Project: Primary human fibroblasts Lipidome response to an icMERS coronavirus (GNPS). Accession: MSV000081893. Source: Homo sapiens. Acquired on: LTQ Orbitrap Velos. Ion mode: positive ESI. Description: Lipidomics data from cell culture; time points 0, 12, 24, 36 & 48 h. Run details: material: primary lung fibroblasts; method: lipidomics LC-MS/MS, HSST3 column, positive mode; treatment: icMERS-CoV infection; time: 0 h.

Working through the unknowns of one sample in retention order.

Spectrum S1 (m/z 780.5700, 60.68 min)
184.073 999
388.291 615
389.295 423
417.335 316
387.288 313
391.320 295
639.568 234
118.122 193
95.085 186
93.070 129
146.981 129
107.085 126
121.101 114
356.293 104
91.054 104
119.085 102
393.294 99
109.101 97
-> By mass alone: 119.085 C9H11+, 118.122 C6H16NO+, 109.101 C8H13+, 107.085 C8H11+, 95.085 C7H11+, 93.070 C7H9+, 91.054 C7H7+. No formula scored well. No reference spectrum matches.

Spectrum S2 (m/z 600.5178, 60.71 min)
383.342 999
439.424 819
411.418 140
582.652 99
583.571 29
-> Ion formula C35H70NO6+; adduct and structure open. A better scan would help confirm this.

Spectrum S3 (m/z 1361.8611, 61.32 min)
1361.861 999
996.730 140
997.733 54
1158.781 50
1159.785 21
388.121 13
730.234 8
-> C68H126N2NaO23+; most likely C68H126N2O23 as [M+Na]+. No structure assigned. Confidence 0.85.
Peak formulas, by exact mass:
  1361.861: C68H126N2NaO23+ (precursor)
  1158.781: C60H113NNaO18+
Ranked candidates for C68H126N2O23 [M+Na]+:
  Gb4Cer d18:1/24:0, CCCCCCCCCCCCCC=CC(O)C(COC1OC(CO)C(OC2OC(CO)C(OC3OC(CO)C(O)C(OC4OC(CO)C(O)C(O)C4NC(C)=O)C3O)C(O)C2O)C(O)C1O)NC(=O)CCCCCCCCCCCCCCCCCCCCCCC, p=0.12
  not listed, p=0.88

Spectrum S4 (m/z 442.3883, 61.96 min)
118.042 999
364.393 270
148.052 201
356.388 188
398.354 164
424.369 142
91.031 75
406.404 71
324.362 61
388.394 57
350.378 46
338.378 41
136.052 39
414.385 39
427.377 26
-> Ion formula probably C26H52NO4+. Confidence 0.61.
Peak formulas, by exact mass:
  364.393: C25H50N+ loss of CH2O4
  356.388: C23H50NO+ loss of C3H2O3
  350.378: C24H48N+ loss of C2H4O4
  338.378: C23H48N+ loss of C3H4O4
  324.362: C22H46N+ loss of C4H6O4

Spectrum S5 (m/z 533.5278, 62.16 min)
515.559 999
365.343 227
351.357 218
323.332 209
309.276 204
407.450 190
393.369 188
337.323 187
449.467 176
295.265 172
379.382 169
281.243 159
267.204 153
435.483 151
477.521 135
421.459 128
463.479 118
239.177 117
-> Ion formula C36H69O2+; adduct and structure open. A better scan would help confirm this. Much of the strong signal is not assigned to this ion.

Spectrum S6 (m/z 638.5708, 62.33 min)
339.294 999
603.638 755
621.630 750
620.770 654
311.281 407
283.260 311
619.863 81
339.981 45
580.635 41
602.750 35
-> Ion formula probably C39H76NO5+.

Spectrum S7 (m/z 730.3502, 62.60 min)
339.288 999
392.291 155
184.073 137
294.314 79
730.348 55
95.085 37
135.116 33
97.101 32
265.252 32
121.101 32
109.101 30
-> Candidate ion formulas, none certain: C31H56NO18+ (score 0.10, explains 100%). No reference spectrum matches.

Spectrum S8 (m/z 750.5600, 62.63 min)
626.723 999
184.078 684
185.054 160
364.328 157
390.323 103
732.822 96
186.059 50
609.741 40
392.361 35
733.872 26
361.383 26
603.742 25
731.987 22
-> Ion formula probably C40H81NO9P+. Much of the strong signal is not assigned to this ion.
